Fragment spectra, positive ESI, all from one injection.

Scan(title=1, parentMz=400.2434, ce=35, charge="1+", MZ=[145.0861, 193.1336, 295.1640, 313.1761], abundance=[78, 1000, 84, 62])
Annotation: Tentative formulas, best first: C19H34N3O6+ (score 0.52, explains 71%). If right, neutral C19H33N3O6, [M+H]+. Under C19H34N3O6+: assigned ions: 313.1761 C15H25N2O5+, 295.1640 C15H23N2O4+, 193.1336 C11H17N2O+, 145.0861 C7H13O3+. Elutes at 1169 s.

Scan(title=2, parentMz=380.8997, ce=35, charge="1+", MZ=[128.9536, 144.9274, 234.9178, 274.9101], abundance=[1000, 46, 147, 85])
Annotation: Reads as inorganic or metal-containing ion. Elutes at 1129 s.

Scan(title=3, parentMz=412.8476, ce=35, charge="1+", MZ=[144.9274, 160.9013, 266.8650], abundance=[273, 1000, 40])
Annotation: Reads as inorganic or metal-containing ion. Elutes at 1135 s.

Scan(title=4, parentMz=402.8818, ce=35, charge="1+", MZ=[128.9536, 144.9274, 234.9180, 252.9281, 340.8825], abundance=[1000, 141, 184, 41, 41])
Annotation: Reads as inorganic or metal-containing ion. Elutes at 1135 s.

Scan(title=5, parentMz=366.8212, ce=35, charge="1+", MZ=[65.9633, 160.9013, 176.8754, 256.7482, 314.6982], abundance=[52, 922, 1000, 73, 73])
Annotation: Reads as inorganic or metal-containing ion. Elutes at 1176 s.

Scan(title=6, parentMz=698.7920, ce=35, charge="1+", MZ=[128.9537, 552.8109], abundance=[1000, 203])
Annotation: Reads as inorganic or metal-containing ion. Elutes at 1101 s.

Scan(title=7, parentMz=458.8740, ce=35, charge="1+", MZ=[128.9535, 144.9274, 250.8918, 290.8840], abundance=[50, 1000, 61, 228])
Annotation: Reads as inorganic or metal-containing ion. Elutes at 1132 s.

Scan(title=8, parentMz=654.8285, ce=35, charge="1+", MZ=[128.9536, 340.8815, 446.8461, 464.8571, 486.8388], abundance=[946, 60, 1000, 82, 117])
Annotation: Reads as inorganic or metal-containing ion. Elutes at 1086 s.

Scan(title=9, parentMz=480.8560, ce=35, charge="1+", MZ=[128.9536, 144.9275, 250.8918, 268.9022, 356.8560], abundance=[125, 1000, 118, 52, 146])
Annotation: Reads as inorganic or metal-containing ion. Elutes at 1129 s.

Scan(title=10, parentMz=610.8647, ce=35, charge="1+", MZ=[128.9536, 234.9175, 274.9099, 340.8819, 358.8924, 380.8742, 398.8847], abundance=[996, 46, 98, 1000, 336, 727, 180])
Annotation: Reads as inorganic or metal-containing ion. Elutes at 1080 s.

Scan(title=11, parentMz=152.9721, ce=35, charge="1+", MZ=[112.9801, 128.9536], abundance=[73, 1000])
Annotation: Reads as inorganic or metal-containing ion. Elutes at 1152 s.

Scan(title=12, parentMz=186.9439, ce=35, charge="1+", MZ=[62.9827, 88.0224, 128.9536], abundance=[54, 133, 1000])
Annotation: Reads as inorganic or metal-containing ion. The spectrum may be mixed. Elutes at 1280 s.

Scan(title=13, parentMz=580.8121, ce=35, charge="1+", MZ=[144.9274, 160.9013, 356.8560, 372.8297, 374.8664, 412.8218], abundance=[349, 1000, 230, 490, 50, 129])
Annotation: Reads as inorganic or metal-containing ion. Elutes at 1136 s.

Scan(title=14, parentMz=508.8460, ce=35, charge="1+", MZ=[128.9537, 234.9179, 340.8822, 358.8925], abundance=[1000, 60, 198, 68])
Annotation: Reads as inorganic or metal-containing ion. Elutes at 1092 s.

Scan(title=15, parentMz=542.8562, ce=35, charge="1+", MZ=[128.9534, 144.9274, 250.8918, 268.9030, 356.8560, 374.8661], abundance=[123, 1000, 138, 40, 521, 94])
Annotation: Reads as inorganic or metal-containing ion. Elutes at 1145 s.

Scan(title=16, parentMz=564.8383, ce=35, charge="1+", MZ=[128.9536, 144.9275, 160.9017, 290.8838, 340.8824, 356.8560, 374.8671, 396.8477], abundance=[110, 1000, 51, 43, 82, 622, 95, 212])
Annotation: Reads as inorganic or metal-containing ion. Elutes at 1132 s.

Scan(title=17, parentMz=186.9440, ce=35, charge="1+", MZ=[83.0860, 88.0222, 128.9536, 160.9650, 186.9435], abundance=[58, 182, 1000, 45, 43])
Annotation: Reads as inorganic or metal-containing ion. The spectrum may be mixed. Elutes at 1328 s.

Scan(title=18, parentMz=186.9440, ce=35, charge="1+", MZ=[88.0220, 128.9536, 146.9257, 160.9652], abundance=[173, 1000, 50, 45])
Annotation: Reads as inorganic or metal-containing ion. The spectrum may be mixed. Elutes at 1226 s.

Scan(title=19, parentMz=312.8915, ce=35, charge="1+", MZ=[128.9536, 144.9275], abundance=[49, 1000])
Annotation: Reads as inorganic or metal-containing ion. Elutes at 1126 s.

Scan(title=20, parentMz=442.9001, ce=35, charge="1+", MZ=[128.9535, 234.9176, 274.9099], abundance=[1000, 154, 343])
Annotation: Reads as inorganic or metal-containing ion. Elutes at 1080 s.

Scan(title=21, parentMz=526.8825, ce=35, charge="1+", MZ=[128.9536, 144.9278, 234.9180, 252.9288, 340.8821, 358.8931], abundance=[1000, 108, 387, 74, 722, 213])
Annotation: Reads as inorganic or metal-containing ion. Elutes at 1145 s.

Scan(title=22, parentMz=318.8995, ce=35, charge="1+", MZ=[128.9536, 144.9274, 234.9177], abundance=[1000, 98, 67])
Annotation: Reads as inorganic or metal-containing ion. Elutes at 1142 s.

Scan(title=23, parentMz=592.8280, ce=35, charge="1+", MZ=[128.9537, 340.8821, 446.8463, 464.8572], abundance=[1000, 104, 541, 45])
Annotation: Reads as inorganic or metal-containing ion. Elutes at 1089 s.

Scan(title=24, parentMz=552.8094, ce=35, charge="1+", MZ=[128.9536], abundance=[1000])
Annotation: Reads as inorganic or metal-containing ion. Elutes at 1110 s.

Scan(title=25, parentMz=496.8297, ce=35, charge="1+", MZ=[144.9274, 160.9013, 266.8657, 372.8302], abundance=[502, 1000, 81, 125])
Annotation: Reads as inorganic or metal-containing ion. Elutes at 1139 s.

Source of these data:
Organism or sample type: Mus musculus
Mass spectrometer: Thermo Q Exactive Orbitrap
Preparation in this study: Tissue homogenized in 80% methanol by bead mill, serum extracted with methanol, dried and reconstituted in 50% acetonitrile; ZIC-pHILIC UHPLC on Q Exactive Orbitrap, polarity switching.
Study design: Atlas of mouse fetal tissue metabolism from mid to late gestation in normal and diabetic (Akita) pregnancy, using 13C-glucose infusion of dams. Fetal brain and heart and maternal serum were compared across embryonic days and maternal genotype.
Health: diabetic pregnancy (hyperglycemic)
Time: embryonic day 10
Material: fetal heart
Treatment: 13C-glucose infusion of dam for 3 hours
Genotype: Akita diabetic dam
Project: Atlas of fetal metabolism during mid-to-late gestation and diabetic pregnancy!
